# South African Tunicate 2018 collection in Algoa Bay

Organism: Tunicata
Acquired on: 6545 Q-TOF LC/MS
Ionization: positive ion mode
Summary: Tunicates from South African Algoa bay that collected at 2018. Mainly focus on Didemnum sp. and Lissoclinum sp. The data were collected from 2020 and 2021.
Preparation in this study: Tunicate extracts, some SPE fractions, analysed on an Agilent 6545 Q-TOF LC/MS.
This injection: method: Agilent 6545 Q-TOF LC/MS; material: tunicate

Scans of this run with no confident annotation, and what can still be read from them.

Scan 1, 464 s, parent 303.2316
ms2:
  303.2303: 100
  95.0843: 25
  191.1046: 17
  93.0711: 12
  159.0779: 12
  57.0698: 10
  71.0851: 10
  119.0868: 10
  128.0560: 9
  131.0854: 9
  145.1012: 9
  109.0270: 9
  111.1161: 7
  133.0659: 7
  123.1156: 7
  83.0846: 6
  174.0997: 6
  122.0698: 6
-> Composition C20H31O2+; not identified further.

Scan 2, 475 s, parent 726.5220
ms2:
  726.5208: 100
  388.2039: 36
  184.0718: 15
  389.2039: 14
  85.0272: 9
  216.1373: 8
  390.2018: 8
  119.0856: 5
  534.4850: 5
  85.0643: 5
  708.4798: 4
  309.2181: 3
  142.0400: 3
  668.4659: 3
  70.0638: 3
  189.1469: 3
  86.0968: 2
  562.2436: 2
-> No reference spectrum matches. No formula scored well. Low-mass fragments fit 119.0856 C9H11+, 86.0968 C5H12N+, 85.0272 C4H5O2+.

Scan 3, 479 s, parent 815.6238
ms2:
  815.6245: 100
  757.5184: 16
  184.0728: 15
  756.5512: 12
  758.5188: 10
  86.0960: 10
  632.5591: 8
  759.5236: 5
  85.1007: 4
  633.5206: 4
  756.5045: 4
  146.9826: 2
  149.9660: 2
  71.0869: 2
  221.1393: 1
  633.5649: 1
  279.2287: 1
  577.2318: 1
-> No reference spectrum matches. No formula scored well. Losses from the precursor: C3H9N to 756.5512. Low-mass fragments fit 86.0960 C5H12N+, 85.1007 C6H13+.

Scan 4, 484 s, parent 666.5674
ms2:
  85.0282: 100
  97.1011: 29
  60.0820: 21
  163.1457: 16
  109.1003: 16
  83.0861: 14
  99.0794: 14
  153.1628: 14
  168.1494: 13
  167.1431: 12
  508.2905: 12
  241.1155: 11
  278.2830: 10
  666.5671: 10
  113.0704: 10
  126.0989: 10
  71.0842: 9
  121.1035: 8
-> Tentative composition C40H76NO6+.
Assigned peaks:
- 83.0861 C6H11+
- 85.0282 C4H5O2+
- 97.1011 C7H13+
- 99.0794 C6H11O+
- 109.1003 C8H13+
- 153.1628 C11H21+
- 167.1431 C11H19O+
- 278.2830 C19H36N+
- 666.5671 precursor

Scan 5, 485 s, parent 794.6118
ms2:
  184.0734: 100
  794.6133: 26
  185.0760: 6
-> Probably PC O-38:5, C46H84NO7P, as [M+H]+.
Assigned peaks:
- 184.0734 C5H15NO4P+

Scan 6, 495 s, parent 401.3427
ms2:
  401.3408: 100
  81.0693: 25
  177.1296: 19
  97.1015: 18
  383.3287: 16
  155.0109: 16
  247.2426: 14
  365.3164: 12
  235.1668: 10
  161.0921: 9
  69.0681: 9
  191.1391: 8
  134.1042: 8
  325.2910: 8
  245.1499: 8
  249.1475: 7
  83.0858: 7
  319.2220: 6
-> Tentative composition C27H45O2+.

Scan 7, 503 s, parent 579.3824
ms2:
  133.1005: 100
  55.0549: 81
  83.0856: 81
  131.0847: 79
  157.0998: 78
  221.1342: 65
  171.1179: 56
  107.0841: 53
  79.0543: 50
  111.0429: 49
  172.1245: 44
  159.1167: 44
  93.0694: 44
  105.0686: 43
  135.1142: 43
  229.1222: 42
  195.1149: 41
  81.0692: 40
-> Tentative composition C40H51O3+. This ion alone may not settle the call.
Assigned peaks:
- 55.0549 C4H7+
- 79.0543 C6H7+
- 81.0692 C6H9+
- 83.0856 C6H11+
- 93.0694 C7H9+
- 105.0686 C8H9+
- 111.0429 C6H7O2+
- 131.0847 C10H11+
- 133.1005 C10H13+
- 157.0998 C12H13+
- 159.1167 C12H15+
- 172.1245 C13H16+•
- 229.1222 C15H17O2+

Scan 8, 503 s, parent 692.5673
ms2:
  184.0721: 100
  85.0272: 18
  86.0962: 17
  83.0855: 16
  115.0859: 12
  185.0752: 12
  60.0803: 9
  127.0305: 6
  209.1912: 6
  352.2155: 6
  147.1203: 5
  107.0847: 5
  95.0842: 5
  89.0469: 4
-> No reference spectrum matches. No formula scored well. Low-mass fragments fit 115.0859 C5H11N2O+, 107.0847 C8H11+, 86.0962 C5H12N+, 83.0855 C6H11+, 60.0803 C3H10N+.

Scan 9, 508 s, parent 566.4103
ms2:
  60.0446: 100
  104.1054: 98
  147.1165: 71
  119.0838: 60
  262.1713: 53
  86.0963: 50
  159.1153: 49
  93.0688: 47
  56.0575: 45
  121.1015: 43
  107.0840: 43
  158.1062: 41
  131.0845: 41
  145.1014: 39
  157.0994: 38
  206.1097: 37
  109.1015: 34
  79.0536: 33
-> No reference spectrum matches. No formula scored well. Low-mass fragments fit 147.1165 C11H15+, 145.1014 C11H13+, 131.0845 C10H11+, 121.1015 C9H13+, 109.1015 C8H13+, 93.0688 C7H9+, 86.0963 C5H12N+, 79.0536 C6H7+, 60.0446 C2H6NO+.

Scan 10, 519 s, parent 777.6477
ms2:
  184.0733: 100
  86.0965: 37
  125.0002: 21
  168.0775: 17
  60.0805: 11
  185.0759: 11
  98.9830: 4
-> A weak lead: PC O-35:1, C43H86NO7P, [M+NH4]+.
Assigned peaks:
- 60.0805 C3H10N+
- 86.0965 C5H12N+
- 98.9830 H4O4P+
- 125.0002 C2H6O4P+
- 168.0775 C5H15NO3P+
- 184.0733 C5H15NO4P+

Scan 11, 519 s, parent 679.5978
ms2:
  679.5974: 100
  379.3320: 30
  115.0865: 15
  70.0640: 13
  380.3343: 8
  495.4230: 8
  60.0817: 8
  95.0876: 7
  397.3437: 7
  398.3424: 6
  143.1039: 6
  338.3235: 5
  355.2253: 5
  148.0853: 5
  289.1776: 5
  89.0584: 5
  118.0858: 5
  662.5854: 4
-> Tentative composition C41H79N2O5+.

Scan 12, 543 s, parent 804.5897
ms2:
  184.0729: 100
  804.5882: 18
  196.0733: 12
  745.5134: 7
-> Tentative composition C45H84NNaO7P+.
Assigned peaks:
- 745.5134 C42H75NaO7P+ (loss of C3H9N)
- 804.5882 precursor

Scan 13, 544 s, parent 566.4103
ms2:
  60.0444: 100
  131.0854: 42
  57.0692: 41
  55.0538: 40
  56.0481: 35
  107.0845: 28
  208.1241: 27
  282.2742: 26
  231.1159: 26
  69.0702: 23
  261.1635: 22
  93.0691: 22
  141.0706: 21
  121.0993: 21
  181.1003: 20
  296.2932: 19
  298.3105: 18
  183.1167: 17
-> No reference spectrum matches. No formula scored well. Low-mass fragments fit 131.0854 C10H11+, 107.0845 C8H11+, 93.0691 C7H9+, 69.0702 C5H9+, 60.0444 C2H6NO+, 57.0692 C4H9+, 55.0538 C4H7+.

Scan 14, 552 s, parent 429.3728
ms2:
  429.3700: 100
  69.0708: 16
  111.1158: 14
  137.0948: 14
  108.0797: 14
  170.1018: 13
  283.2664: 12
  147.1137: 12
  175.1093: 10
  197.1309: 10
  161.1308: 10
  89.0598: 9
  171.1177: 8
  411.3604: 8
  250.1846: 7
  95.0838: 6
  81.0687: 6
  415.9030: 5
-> Tentative composition C29H49O2+.

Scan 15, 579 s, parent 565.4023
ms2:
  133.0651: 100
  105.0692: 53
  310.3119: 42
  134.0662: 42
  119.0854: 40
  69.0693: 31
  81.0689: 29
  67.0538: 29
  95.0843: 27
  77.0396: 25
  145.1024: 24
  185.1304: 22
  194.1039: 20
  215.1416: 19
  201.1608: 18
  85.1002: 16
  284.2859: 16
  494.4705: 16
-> [M+H]+ of C40H52O2; best candidate, uncertain: Canthaxanthin (Euglenanone), CC(C=CC=C(C)C=CC1=C(C)C(=O)CCC1(C)C)=CC=CC=C(C)C=CC=C(C)C=CC1=C(C)C(=O)CCC1(C)C. Likely class: Prenol lipids.
Structure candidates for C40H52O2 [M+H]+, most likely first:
- Canthaxanthin (Euglenanone), CC(C=CC=C(C)C=CC1=C(C)C(=O)CCC1(C)C)=CC=CC=C(C)C=CC=C(C)C=CC1=C(C)C(=O)CCC1(C)C 0.61
- not listed 0.39
Assigned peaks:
- 67.0538 C5H7+
- 69.0693 C5H9+
- 81.0689 C6H9+
- 85.1002 C6H13+
- 95.0843 C7H11+
- 105.0692 C8H9+
- 119.0854 C9H11+
- 133.0651 C9H9O+
- 215.1416 C15H19O+

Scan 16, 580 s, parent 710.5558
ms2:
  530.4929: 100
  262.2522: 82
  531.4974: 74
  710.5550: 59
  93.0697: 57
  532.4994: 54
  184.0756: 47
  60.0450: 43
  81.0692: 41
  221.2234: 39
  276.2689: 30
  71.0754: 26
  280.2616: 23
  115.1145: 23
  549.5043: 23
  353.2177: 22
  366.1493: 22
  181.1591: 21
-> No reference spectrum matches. Ranked ion formulas (unconfirmed): C41H76NO8+ (score 0.68, explains 76%). Top candidate: [M+H]+ of C41H75NO8. Under C41H76NO8+: fragment formulas: 549.5043 C39H65O+, 531.4974 C32H67O5+, 530.4929 C35H64NO2+, 353.2177 C16H33O8+, 280.2616 C18H34NO+, 276.2689 C19H34N+, 262.2522 C18H32N+, 184.0756 C12H10NO+, 181.1591 C12H21O+, 93.0697 C7H9+, 81.0692 C6H9+, 60.0450 C2H6NO+. Losses from the precursor: C6H12O6 to 530.4929.

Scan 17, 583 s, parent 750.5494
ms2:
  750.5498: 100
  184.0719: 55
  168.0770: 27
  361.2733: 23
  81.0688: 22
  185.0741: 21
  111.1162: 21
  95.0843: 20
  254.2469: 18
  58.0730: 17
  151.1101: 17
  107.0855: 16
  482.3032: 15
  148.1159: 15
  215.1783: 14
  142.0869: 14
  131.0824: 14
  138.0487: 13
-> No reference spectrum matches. No formula scored well. Low-mass fragments fit 111.1162 C8H15+, 107.0855 C8H11+, 95.0843 C7H11+, 81.0688 C6H9+.

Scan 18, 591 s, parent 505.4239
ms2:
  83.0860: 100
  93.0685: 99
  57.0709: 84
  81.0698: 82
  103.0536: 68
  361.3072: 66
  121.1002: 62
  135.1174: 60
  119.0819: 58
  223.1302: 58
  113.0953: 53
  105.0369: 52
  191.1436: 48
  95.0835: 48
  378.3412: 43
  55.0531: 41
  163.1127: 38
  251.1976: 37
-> Tentative composition C32H57O4+. This scan alone may not settle the call.

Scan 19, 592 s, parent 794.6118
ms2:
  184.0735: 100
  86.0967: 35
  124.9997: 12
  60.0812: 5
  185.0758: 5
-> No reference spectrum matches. No formula scored well. Low-mass fragments fit 86.0967 C5H12N+, 60.0812 C3H10N+.

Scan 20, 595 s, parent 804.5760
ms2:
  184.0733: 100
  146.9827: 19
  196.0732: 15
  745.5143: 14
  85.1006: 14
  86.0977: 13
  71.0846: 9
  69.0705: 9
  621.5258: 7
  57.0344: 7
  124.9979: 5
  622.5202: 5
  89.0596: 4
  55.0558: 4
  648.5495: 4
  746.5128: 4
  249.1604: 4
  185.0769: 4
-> Ion C43H83NO10P+, likely [M+H]+ of C43H82NO10P; structure open. Likely class: Glycerophospholipids.
Assigned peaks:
- 69.0705 C5H9+
- 71.0846 C5H11+
- 85.1006 C6H13+
- 184.0733 C5H15NO4P+
- 196.0732 C6H15NO4P+
- 249.1604 C12H26O3P+
- 648.5495 C40H75NO3P+

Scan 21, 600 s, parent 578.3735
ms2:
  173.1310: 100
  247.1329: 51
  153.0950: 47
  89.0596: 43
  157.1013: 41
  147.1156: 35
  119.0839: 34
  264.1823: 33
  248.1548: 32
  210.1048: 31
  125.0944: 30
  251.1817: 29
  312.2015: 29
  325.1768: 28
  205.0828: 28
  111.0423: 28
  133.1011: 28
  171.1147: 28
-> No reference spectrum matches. No formula scored well. Low-mass fragments fit 157.1013 C12H13+, 147.1156 C11H15+, 133.1011 C10H13+, 89.0596 C4H9O2+.

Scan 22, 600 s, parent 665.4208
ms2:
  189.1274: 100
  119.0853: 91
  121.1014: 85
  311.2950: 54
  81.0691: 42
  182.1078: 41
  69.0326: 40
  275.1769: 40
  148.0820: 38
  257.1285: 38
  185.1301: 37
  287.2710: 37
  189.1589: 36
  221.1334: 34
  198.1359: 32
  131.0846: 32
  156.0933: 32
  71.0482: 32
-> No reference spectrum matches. No formula scored well. Low-mass fragments fit 131.0846 C10H11+, 121.1014 C9H13+, 119.0853 C9H11+, 81.0691 C6H9+.

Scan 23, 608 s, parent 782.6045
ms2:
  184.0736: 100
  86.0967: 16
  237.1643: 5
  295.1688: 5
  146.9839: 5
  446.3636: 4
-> Tentative composition C45H85NO7P+.
Assigned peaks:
- 86.0967 C5H12N+
- 146.9839 C4H4O4P+
- 184.0736 C5H15NO4P+
- 237.1643 C18H21+
- 295.1688 C20H23O2+
- 446.3636 C28H48NO3+

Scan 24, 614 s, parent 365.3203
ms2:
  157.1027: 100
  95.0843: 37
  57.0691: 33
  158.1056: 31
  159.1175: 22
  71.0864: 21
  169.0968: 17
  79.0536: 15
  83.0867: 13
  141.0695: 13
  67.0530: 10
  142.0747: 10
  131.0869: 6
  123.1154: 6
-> Tentative composition C27H41+.

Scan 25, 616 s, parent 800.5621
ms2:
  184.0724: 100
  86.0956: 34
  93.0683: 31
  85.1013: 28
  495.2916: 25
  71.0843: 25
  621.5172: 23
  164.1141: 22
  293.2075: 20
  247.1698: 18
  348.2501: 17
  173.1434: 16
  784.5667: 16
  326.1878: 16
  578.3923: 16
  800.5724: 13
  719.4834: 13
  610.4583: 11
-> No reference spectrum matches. No formula scored well. Low-mass fragments fit 86.0956 C5H12N+, 85.1013 C6H13+, 71.0843 C5H11+.
